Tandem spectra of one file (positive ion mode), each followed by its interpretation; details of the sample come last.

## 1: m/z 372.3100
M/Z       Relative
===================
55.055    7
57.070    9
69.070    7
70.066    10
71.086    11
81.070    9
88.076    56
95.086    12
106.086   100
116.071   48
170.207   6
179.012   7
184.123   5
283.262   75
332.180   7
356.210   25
Tentative composition C21H42NO4+. This scan alone may not settle the call. (p = 0.73). It comes off at 8.2 min.
Fragment ions: 55.055: C4H7+; 57.070: C4H9+; 69.070: C5H9+; 70.066: C4H8N+; 71.086: C5H11+; 81.070: C6H9+; 88.076: C4H10NO+; 95.086: C7H11+; 106.086: C4H12NO2+; 116.071: C5H10NO2+; 283.262: C18H35O2+

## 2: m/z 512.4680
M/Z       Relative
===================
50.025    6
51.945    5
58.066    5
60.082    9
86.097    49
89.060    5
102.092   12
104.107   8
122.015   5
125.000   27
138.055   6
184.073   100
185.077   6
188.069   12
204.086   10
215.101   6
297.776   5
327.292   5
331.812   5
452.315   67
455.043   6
Fragments with one fitting formula: 104.107 C5H14NO+, 89.060 C4H9O2+, 86.097 C5H12N+, 60.082 C3H10N+, 58.066 C3H8N+. It comes off at 8.2 min.

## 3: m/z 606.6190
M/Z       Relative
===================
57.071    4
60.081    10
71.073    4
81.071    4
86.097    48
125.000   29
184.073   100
Fragments with one fitting formula: 86.097 C5H12N+, 60.081 C3H10N+. It comes off at 8.2 min.

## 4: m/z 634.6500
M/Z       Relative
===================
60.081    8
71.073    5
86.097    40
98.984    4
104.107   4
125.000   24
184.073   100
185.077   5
Fragments with one fitting formula: 86.097 C5H12N+, 60.081 C3H10N+. It comes off at 8.2 min.

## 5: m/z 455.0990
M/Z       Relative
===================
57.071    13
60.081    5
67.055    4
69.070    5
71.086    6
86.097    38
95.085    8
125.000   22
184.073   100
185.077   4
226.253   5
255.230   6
Fragments with one fitting formula: 86.097 C5H12N+, 71.086 C5H11+, 69.070 C5H9+, 60.081 C3H10N+, 57.071 C4H9+. It comes off at 8.2 min.

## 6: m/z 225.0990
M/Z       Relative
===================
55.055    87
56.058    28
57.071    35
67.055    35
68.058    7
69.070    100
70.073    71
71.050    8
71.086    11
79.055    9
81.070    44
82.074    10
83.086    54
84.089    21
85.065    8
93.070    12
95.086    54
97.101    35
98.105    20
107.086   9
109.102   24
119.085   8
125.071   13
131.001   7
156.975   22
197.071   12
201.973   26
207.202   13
Reads as inorganic or metal-containing ion. This scan alone may not settle the call. (p = 0.78). It comes off at 8.2 min.

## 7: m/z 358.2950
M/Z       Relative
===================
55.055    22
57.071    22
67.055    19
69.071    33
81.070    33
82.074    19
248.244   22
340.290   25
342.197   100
Tentative composition C20H40NO4+. This scan alone may not settle the call. It comes off at 8.2 min.

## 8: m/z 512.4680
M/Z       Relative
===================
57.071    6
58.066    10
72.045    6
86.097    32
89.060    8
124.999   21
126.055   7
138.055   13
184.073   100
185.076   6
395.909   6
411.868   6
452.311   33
Fragments with one fitting formula: 89.060 C4H9O2+, 86.097 C5H12N+, 72.045 C3H6NO+, 58.066 C3H8N+, 57.071 C4H9+. It comes off at 8.2 min.

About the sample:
Source: Papio
Acquired on: Q Exactive
Preparation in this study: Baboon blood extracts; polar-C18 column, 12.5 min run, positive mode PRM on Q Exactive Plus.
Study design: Targeted PRM metabolomics of blood from baboons, some infected with Trypanosoma cruzi (Chagas disease), sampled at several time points after infection. Runs include blanks, pooled QCs and a standard mix.
Method: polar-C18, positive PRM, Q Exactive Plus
Material: blood
Dataset: Massive UTEP BB Pos PRM 04192019
